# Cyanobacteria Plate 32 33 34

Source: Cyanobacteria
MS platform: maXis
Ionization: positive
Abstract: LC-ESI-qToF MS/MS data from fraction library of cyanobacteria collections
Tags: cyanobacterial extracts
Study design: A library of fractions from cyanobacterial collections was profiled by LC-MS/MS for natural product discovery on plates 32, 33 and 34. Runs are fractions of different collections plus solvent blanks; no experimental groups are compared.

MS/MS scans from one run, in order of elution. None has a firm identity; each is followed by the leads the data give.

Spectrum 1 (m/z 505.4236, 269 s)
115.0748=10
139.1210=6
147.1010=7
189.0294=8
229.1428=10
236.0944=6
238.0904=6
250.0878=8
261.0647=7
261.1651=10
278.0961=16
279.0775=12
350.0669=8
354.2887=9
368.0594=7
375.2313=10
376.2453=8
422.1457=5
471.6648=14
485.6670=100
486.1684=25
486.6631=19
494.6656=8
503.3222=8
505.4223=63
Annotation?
Tentative composition C32H57O4+. A better scan would help confirm this. Much of the strong signal is not assigned to this ion.

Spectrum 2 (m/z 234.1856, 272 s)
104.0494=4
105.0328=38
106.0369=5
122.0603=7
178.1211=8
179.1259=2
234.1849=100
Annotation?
[M+H]+ of C15H23NO; best candidate, uncertain: N,N-dibutylbenzamide, CCCCN(CCCC)C(=O)c1ccccc1. Class: Benzene and substituted derivatives.
Ranked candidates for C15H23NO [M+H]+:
  N,N-dibutylbenzamide, CCCCN(CCCC)C(=O)c1ccccc1: 51%
  something else: 49%
Assigned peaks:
  104.0494 = C7H6N+
  105.0328 = C7H5O+
  122.0603 = C7H8NO+
  234.1849 = C15H24NO+ (precursor)

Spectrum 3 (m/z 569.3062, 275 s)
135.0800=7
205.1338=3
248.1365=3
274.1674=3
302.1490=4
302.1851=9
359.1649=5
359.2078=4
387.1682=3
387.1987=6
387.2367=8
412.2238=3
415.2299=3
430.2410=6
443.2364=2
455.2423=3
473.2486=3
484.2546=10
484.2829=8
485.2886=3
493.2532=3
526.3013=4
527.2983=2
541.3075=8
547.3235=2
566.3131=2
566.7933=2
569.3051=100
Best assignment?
Ion C27H42N6NaO6+, likely [M+Na]+ of C27H42N6O6; structure open. Class: Carboxylic acids and derivatives. This ion alone may not settle the call.
Assigned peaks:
  135.0800 = C9H11O+
  205.1338 = C12H17N2O+
  430.2410 = C20H33N5NaO4+
  443.2364 = C20H32N6NaO4+
  526.3013 = C26H41N5NaO5+
  541.3075 = C26H42N6NaO5+
  569.3051 = C27H42N6NaO6+ (precursor)

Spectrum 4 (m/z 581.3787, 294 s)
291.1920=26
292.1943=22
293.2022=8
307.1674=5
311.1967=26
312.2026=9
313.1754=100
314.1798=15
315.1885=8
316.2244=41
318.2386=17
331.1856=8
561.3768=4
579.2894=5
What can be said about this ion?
Formula candidates: C29H54N2NaO8+ 0.12; C31H53N2O8+ 0.09. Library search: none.

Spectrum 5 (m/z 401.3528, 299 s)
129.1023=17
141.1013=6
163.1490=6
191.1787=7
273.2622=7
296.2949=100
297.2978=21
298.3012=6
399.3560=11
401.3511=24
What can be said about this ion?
Formula candidates: C26H45N2O+ 0.68. Top candidate: [M+H]+ of C26H44N2O. Under C26H45N2O+: assigned ions: 296.2949 C19H38NO+, 191.1787 C14H23+, 163.1490 C12H19+, 141.1013 C7H13N2O+, 129.1023 C6H13N2O+. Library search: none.

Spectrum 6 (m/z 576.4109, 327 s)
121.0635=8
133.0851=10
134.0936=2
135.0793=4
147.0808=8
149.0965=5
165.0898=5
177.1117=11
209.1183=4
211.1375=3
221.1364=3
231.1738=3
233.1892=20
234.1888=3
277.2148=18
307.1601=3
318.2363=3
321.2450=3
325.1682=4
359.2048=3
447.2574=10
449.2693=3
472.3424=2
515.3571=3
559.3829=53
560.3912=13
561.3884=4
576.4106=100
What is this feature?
Likely Anapoe-X-114, CC(C)(C)CC(C)(C)c1ccc(OCCOCCOCCOCCOCCOCCOCCOCCO)cc1 (C30H54O9, [M+NH4]+). Class: Benzene and substituted derivatives.
Ranked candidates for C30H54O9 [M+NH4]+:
  Anapoe-X-114, CC(C)(C)CC(C)(C)c1ccc(OCCOCCOCCOCCOCCOCCOCCOCCO)cc1: 72%
  CCCCCCCCc1ccc(OCCOCCOCCOCCOCCOCCOCCOCCO)cc1: 4%
  something else: 24%
Assigned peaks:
  133.0851 = C6H13O3+ from *CCOCCOCCO
  135.0793 = C9H11O+
  147.0808 = C10H11O+
  149.0965 = C10H13O+
  165.0898 = C10H13O2+
  177.1117 = C8H17O4+ from *CCOCCOCCOCCO
  209.1183 = C12H17O3+
  231.1738 = C16H23O+
  233.1892 = C16H25O+ from *CCOc1ccc(C(C)(C)CC(C)(C)C)cc1
  277.2148 = C18H29O2+ from *CCOCCOc1ccc(C(C)(C)CC(C)(C)C)cc1
  359.2048 = C18H31O7+
  447.2574 = C22H39O9+ from *c1ccc(OCCOCCOCCOCCOCCOCCOCCOCCO)cc1
  472.3424 = C29H46NO4+
  515.3571 = C28H51O8+ from *OCCOCCOCCOCCOCCOCCOCCOc1ccc(C(C)(C)CC(C)(C)C)cc1
  559.3829 = C30H55O9+
  576.4106 = C30H58NO9+ (precursor)

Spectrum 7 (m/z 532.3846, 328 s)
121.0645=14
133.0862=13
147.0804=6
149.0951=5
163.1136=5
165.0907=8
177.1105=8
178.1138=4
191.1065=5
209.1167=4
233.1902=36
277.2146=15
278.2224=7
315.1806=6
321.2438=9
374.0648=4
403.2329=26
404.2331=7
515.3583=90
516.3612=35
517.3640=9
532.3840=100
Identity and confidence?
Likely CC(C)(C)CC(C)(C)c1ccc(OCCOCCOCCOCCOCCOCCOCCO)cc1 (C28H50O8, [M+NH4]+). Class: Benzene and substituted derivatives.
Ranked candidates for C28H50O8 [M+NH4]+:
  CC(C)(C)CC(C)(C)c1ccc(OCCOCCOCCOCCOCCOCCOCCO)cc1: 74%
  CCCCCC(C)(C)c1ccc(OCCOCCOCCOCCOCCOCCOCCO)cc1: 4%
  something else: 22%
Assigned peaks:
  121.0645 = C8H9O+
  147.0804 = C10H11O+
  149.0951 = C10H13O+
  165.0907 = C10H13O2+
  191.1065 = C12H15O2+
  209.1167 = C12H17O3+
  233.1902 = C16H25O+ from *CCOc1ccc(C(C)(C)CC(C)(C)C)cc1
  277.2146 = C18H29O2+ from *CCOCCOc1ccc(C(C)(C)CC(C)(C)C)cc1
  315.1806 = C16H27O6+
  403.2329 = C20H35O8+ from *c1ccc(OCCOCCOCCOCCOCCOCCOCCO)cc1
  515.3583 = C28H51O8+
  532.3840 = C28H54NO8+ (precursor)

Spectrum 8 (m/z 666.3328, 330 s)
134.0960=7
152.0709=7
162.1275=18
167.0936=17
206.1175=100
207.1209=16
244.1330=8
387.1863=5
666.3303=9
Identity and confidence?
Small ions: 162.1275 C11H16N+, 152.0709 C8H10NO2+, 134.0960 C9H12N+. No formula scored well. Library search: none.
